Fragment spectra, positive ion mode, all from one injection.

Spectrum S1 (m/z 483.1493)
97.029 3
115.039 3
137.060 7 C8H9O2+
140.047 4
151.039 14 C8H7O3+
153.127 13 C10H17O+
154.131 3
181.049 100 C9H9O4+
182.053 11
199.060 4
203.070 3
231.065 10 C13H11O4+
267.157 4
325.091 4
Result: [M+H]+ of C22H26O12; a weak lead is 4-Hydroxy-2-methoxyphenol 1-O-(6-O-syringoyl)glucoside, COc1cc(O)ccc1OC1OC(COC(=O)c2cc(OC)c(O)c(OC)c2)C(O)C(O)C1O or something close to it. Likely class: Tannins. Confidence 0.51. Elutes at 153 s.
Candidates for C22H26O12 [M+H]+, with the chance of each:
  COc1cc(OC2OC(COC(=O)c3cc(OC)c(O)c(OC)c3)C(O)C(O)C2O)ccc1O (0.13)
  4-Hydroxy-2-methoxyphenol 1-O-(6-O-syringoyl)glucoside, COc1cc(O)ccc1OC1OC(COC(=O)c2cc(OC)c(O)c(OC)c2)C(O)C(O)C1O (0.07)
  not listed (0.80)

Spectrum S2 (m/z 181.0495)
82.042 3
85.029 6 C4H5O2+ loss of C5H4O2
95.050 4 C6H7O+ loss of C3H2O3
97.065 4 C6H9O+ loss of C3O3
110.037 4 C6H6O2+•
111.045 3 C6H7O2+ loss of C3H2O2
123.044 2 C7H7O2+ loss of C2H2O2
123.081 2
125.060 4 C7H9O2+ loss of C2O2
138.031 3 C7H6O3+•
142.026 2 C6H6O4+•
153.055 4 C8H9O3+ loss of CO
171.065 19
181.049 100 precursor
Result: [M+H-H2O]+ of C9H10O5; best candidate, uncertain: Syringic acid, COc1cc(C(=O)O)cc(OC)c1O. Confidence 0.57. Elutes at 154 s.
Candidates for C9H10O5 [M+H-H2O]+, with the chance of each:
  Syringic acid, COc1cc(C(=O)O)cc(OC)c1O (0.57)
  3-Hydroxy-4,5-dimethoxybenzoic acid, COc1cc(C(=O)O)cc(O)c1OC (0.04)
  not listed (0.39)

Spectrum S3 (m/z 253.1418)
81.070 4 C6H9+
93.070 5 C7H9+
95.050 4 C6H7O+
99.044 5 C5H7O2+
107.086 5 C8H11+
109.065 7 C7H9O+
121.065 10 C8H9O+
135.080 4 C9H11O+
175.112 6 C12H15O+ loss of H7NaO3
199.112 4
207.099 7 C10H16NaO3+ loss of C2H6O
217.122 13
235.132 10
253.141 100 precursor
Result: Ion formula probably C12H22NaO4+. The call may need more than this one scan. Confidence 0.54. Elutes at 154 s.

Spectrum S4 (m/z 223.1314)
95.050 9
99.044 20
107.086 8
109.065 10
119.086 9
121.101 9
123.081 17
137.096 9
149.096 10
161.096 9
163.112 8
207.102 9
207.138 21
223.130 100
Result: Mass differences fit C2H4O2 to 163.112. Small ions: 163.112 C11H15O+, 149.096 C10H13O+, 137.096 C9H13O+, 121.101 C9H13+, 119.086 C9H11+, 109.065 C7H9O+, 107.086 C8H11+, 99.044 C5H7O2+, 95.050 C6H7O+. Elutes at 155 s.

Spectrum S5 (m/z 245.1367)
81.070 9 C6H9+
83.086 21 C6H11+
87.045 14 C4H7O2+
97.102 76 C7H13+
99.081 10 C6H11O+
107.086 22 C8H11+
115.050 14
125.096 100
135.080 10 C9H11O+
171.102 18 C9H15O3+ loss of CH7NaO2
189.112 83 C9H17O4+ loss of CH5NaO
190.115 10
227.127 22
245.137 73 precursor
Result: Ion formula probably C10H22NaO5+. May be an in-source fragment. Confidence 0.75. Elutes at 155 s.

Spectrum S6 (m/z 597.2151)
107.049 13 C7H7O+
167.070 100 C9H11O3+
168.074 10
181.049 65 C9H9O4+
205.086 7 C12H13O3+
221.081 10 C12H13O4+
233.081 46 C13H13O4+
234.084 8
235.097 15 C13H15O4+
251.091 12 C13H15O5+
263.091 12 C14H15O5+
399.144 7 C22H23O7+
417.154 54 C22H25O8+
418.158 14
Result: [M+H]+ of C28H36O14; a weak lead is COc1cc(C(=O)C2COC(c3cc(OC)c(OC4OC(CO)C(O)C(O)C4O)c(OC)c3)C2CO)cc(OC)c1O or something close to it. Likely class: Lignan glycosides. Confidence 0.51. Elutes at 157 s.

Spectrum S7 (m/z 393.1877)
85.066 1
95.050 1 C6H7O+
99.044 1 C5H7O2+
107.087 1
109.065 1 C7H9O+
123.081 1
125.096 2
149.023 2 C8H5O3+
150.027 1
155.109 1
177.093 1
333.168 1 C17H26NaO5+ loss of C2H4O2
377.196 1
393.188 100 precursor
Result: Ion formula probably C19H30NaO7+. A better scan would help confirm this. Confidence 0.84. Elutes at 159 s.

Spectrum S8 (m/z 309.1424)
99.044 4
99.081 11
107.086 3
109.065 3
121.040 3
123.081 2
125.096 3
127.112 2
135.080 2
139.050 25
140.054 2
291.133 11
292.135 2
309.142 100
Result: Mass differences fit H2O to 291.133. Small ions: 139.050 C6H7N2O2+, 135.080 C9H11O+, 127.112 C8H15O+, 109.065 C7H9O+, 107.086 C8H11+, 99.081 C6H11O+, 99.044 C5H7O2+. Tentative formulas, best first: C13H22N2NaO5+ 0.24. Elutes at 159 s.

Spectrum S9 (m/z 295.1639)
93.070 5 C7H9+
95.086 5 C7H11+
109.065 4 C7H9O+
121.040 12 C6H5N2O+
133.065 11 C9H9O+
135.080 5 C9H11O+
139.050 88 C6H7N2O2+
140.054 6
151.039 5 C8H7O3+
151.075 4 C9H11O2+
163.075 16 C10H11O2+
211.075 4
237.091 4
295.165 100 precursor
Result: Ion formula probably C15H23N2O4+. A better scan would help confirm this. Confidence 0.58. Elutes at 160 s.

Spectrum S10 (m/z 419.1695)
107.049 9 C7H7O+
145.065 8 C10H9O+
167.070 52 C9H11O3+
173.060 21 C11H9O2+
205.086 31 C12H13O3+
217.086 27 C13H13O3+
247.096 13 C14H15O4+
315.086 65 C17H15O6+
316.089 15
330.109 100 C18H18O6+•
331.113 26
343.117 10 C19H19O6+ loss of C3H8O2
351.122 9 C21H19O5+ loss of CH8O3
383.148 14 C22H23O6+ loss of 2 H2O
Result: Likely syringaresinol, COc1cc(C2OCC3C(c4cc(OC)c(O)c(OC)c4)OCC23)cc(OC)c1O or a close isomer (C22H26O8, [M+H]+). Confidence 0.80. Elutes at 160 s.
Candidates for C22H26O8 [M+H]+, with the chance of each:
  syringaresinol, COc1cc(C2OCC3C(c4cc(OC)c(O)c(OC)c4)OCC23)cc(OC)c1O (0.42)
  not listed (0.58)

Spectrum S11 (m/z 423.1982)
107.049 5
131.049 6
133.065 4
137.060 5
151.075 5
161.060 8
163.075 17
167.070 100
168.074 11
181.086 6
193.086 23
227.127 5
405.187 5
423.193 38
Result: Small ions: 107.049 C7H7O+. Tentative formulas, best first: C17H31N2O10+ 0.47; C26H31O3S+ 0.20. Elutes at 160 s.

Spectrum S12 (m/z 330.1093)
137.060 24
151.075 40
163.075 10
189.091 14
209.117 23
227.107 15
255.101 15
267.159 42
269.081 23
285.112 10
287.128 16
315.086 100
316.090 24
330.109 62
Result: Reads as calcium adduct ion (CaC12H22N2O6+). Confidence 0.56. Elutes at 163 s.

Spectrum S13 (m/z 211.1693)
81.070 14 C6H9+
95.086 32 C7H11+
107.086 22 C8H11+
109.065 14 C7H9O+
109.101 100 C8H13+
119.086 27
123.081 16
133.101 24 C10H13+ loss of C3H10O2
135.117 89 C10H15+ loss of C3H8O2
137.096 21 C9H13O+ loss of C4H10O
151.148 15 C11H19+ loss of C2H4O2
167.070 60
175.148 32 C13H19+ loss of 2 H2O
193.159 26 C13H21O+ loss of H2O
Result: Likely formula C13H22O2 ([M+H]+, ion C13H23O2+). Confidence 0.82. Elutes at 164 s.

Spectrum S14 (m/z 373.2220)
95.086 17 C7H11+
109.101 72 C8H13+
119.086 37 C9H11+
133.101 18 C10H13+
135.117 100 C10H15+
136.120 13
137.096 14 C9H13O+
175.148 53 C13H19+
177.091 26 C11H13O2+
193.086 14 C11H13O3+
193.159 70 C13H21O+
194.162 12
211.169 60 C13H23O2+
212.172 11
Result: Likely formula C19H32O7 ([M+H]+, ion C19H33O7+). Likely class: Fatty Acyls. Confidence 0.98. Elutes at 164 s.
Candidates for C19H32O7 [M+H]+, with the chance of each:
  CC1=CC(=O)CC(C)(C)C1CCC(C)OC1OC(CO)C(O)C(O)C1O (0.12)
  not listed (0.88)

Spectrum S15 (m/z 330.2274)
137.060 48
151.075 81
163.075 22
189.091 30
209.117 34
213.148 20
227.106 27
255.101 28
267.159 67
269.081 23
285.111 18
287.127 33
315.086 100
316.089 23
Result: Likely formula C17H28O5 ([M+NH4]+, ion C17H32NO5+). Some main peaks are unassigned, so the spectrum may be mixed. Elutes at 164 s.

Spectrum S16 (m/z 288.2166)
81.070 19 C6H9+
84.045 15
99.044 18 C5H7O2+
109.065 14 C7H9O+
128.071 15
137.096 19 C9H13O+
170.154 50 C10H20NO+
174.076 20 C7H12NO4+
184.170 57 C11H22NO+
207.138 75 C13H19O2+ loss of C2H11NO2
208.141 16
217.122 15
225.148 100 C13H21O3+ loss of C2H9NO
226.152 18
Result: Ion formula probably C15H30NO4+. Confidence 0.56. Elutes at 165 s.

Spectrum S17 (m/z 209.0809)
103.055 19 C8H7+
109.101 62 C8H13+ loss of C3O4
119.086 21 C9H11+ loss of C2H2O4
121.065 31 C8H9O+ loss of C3H4O3
133.101 30
135.117 55
137.096 22 C9H13O+ loss of C2O3
145.028 35 C9H5O2+ loss of C2H8O2
149.060 52 C9H9O2+ loss of C2H4O2
167.070 26 C9H11O3+ loss of C2H2O
175.148 20
177.054 100 C10H9O3+ loss of CH4O
191.070 52 C11H11O3+ loss of H2O
209.081 81 precursor
Result: [M+H]+ of C11H12O4; best candidate, uncertain: Sinapaldehyde, COc1cc(C=CC=O)cc(OC)c1O. Confidence 0.53. Elutes at 166 s.
Candidates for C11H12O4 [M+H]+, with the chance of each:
  Sinapaldehyde, COc1cc(C=CC=O)cc(OC)c1O (0.53)
  not listed (0.47)

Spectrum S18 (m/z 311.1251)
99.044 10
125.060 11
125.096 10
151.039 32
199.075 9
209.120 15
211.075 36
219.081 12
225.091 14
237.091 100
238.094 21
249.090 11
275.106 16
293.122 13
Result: Small ions: 125.060 C7H9O2+, 99.044 C5H7O2+. Tentative formulas, best first: C17H20NaO4+ 0.09. Elutes at 167 s.

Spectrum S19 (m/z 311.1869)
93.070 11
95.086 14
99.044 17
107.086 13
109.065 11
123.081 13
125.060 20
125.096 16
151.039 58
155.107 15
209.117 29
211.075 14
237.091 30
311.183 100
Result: Small ions: 155.107 C9H15O2+, 125.060 C7H9O2+, 109.065 C7H9O+, 107.086 C8H11+, 99.044 C5H7O2+, 95.086 C7H11+, 93.070 C7H9+. Elutes at 169 s.

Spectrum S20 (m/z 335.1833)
93.070 2 C7H9+
95.050 2 C6H7O+
95.086 2 C7H11+
99.045 3 C5H7O2+
107.086 2 C8H11+
109.065 3 C7H9O+
123.081 2
125.096 2
127.076 2 C7H11O2+
139.050 2
207.141 2
251.125 5 C12H20NaO4+ loss of C5H8O
317.178 2
335.182 100 precursor
Result: Likely formula C17H28O5 ([M+Na]+, ion C17H28NaO5+). Another ion of the same compound would help confirm this. Confidence 0.72. Elutes at 169 s.

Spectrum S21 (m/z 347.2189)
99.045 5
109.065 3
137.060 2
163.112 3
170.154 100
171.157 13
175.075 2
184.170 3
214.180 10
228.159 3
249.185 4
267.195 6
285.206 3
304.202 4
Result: Small ions: 170.154 C10H20NO+. Elutes at 170 s.

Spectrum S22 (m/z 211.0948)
93.070 39 C7H9+
95.086 39 C7H11+
98.985 95
99.044 78 C5H7O2+
107.086 45 C8H11+
109.065 48 C7H9O+
133.101 43
135.080 43 C9H11O+ loss of H5NaO3
149.060 58
153.091 100 C9H13O2+ loss of H3NaO2
166.122 80
167.070 51
179.070 39
211.094 68 precursor
Result: Likely formula C9H16O4 ([M+Na]+, ion C9H16NaO4+). Another ion of the same compound would help confirm this. Confidence 0.82. Elutes at 170 s.

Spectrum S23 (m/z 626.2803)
87.045 5 C4H7O2+
97.029 7 C5H5O2+
107.049 100 C7H7O+
108.053 8
115.039 12 C5H7O3+
133.065 62 C9H9O+
134.068 6
149.060 11 C9H9O2+
165.091 6 C10H13O2+
177.091 13 C11H13O2+
191.107 14 C12H15O2+
297.148 33 C19H21O3+
298.152 9
315.159 17 C19H23O4+
Result: [M+NH4]+ of C30H40O13; a weak lead is O=C(CCc1ccc(O)cc1)CC(CCc1ccc(O)cc1)OC1OCC(O)C(OC2OC(CO)C(O)C(O)C2O)C1O or something close to it. Likely class: Diarylheptanoids. Confidence 0.53. Elutes at 171 s.
Candidates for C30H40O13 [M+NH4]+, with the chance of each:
  O=C(CCc1ccc(O)cc1)CC(CCc1ccc(O)cc1)OC1OC(CO)C(O)C(O)C1OC1OCC(O)(CO)C1O (0.05)
  O=C(CCc1ccc(O)cc1)CC(CCc1ccc(O)cc1)OC1OC(COC2OC(CO)C(O)C2O)C(O)C(O)C1O (0.04)
  O=C(CCc1ccc(O)cc1)CC(CCc1ccc(O)cc1)OC1OC(COC2OCC(O)(CO)C2O)C(O)C(O)C1O (0.04)
  O=C(CCc1ccc(O)cc1)CC(CCc1ccc(O)cc1)OC1OCC(O)C(OC2OC(CO)C(O)C(O)C2O)C1O (0.03)
  not listed (0.84)

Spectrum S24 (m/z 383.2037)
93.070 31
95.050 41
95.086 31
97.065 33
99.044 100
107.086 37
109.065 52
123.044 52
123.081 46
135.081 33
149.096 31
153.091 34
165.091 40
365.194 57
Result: Mass differences fit H2O to 365.194. Tentative formulas, best first: C18H32NaO7+ 0.53; C24H31O2S+ 0.14. If right, neutral C18H32O7, [M+Na]+. Assuming C18H32NaO7+: fragments: 365.194 C18H30NaO6+, 165.091 C10H13O2+, 153.091 C9H13O2+, 149.096 C10H13O+, 135.081 C9H11O+, 123.044 C7H7O2+, 109.065 C7H9O+, 107.086 C8H11+, 99.044 C5H7O2+, 97.065 C6H9O+, 95.086 C7H11+, 95.050 C6H7O+, 93.070 C7H9+. Elutes at 171 s.

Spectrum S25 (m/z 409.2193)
85.065 5 C5H9O+
93.070 5 C7H9+
95.050 6 C6H7O+
97.065 4 C6H9O+
99.044 9 C5H7O2+
107.086 7 C8H11+
109.065 7 C7H9O+
123.081 6
125.096 10
135.081 4 C9H11O+
149.096 5 C10H13O+
153.091 5 C9H13O2+
391.209 10 C20H32NaO6+ loss of H2O
409.219 100 precursor
Result: Likely formula C20H34O7 ([M+Na]+, ion C20H34NaO7+). Confidence 0.86. Elutes at 172 s.

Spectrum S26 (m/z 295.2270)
95.086 27 C7H11+
99.044 49 C5H7O2+
99.081 26 C6H11O+
107.049 45 C7H7O+
109.065 23 C7H9O+
121.040 69
125.096 25
133.065 98 C9H9O+
133.101 28 C10H13+
159.117 23 C12H15+
173.132 29
237.091 40
277.154 100
279.137 34
Result: Likely formula C18H30O3 ([M+H]+, ion C18H31O3+). Confidence 0.86. Elutes at 172 s.

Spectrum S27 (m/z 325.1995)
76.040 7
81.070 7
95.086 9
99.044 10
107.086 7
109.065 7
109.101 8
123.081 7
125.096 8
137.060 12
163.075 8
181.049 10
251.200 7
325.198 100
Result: Mass differences fit C2H2O3 to 251.200. Small ions: 109.101 C8H13+, 109.065 C7H9O+, 107.086 C8H11+, 99.044 C5H7O2+, 95.086 C7H11+, 81.070 C6H9+, 76.040 C2H6NO2+. Elutes at 173 s.

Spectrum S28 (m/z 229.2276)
85.040 4
109.101 2
127.112 4 C8H15O+ (piece *C(=O)CCCCCCC)
142.123 3
184.170 100 C11H22NO+ loss of C2H7N
185.173 14
229.227 49 precursor
Result: Likely N-[3-(dimethylamino)propyl]octanamide, CCCCCCCC(=O)NCCCN(C)C (C13H28N2O, [M+H]+). Likely class: Fatty Acyls. Confidence 0.78. Elutes at 174 s.
Candidates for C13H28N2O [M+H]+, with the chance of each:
  N-[3-(dimethylamino)propyl]octanamide, CCCCCCCC(=O)NCCCN(C)C (0.78)
  not listed (0.22)

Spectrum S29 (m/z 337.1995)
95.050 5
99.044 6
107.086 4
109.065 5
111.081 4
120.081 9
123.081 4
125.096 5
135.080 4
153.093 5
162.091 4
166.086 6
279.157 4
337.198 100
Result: Small ions: 135.080 C9H11O+, 120.081 C8H10N+, 111.081 C7H11O+, 109.065 C7H9O+, 107.086 C8H11+, 99.044 C5H7O2+, 95.050 C6H7O+. Possible markers: 120.081 (phenylalanine immonium). Elutes at 175 s.

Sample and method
Species: Homo sapiens
MS platform: Q Exactive
This injection: material: skin swab
Dataset: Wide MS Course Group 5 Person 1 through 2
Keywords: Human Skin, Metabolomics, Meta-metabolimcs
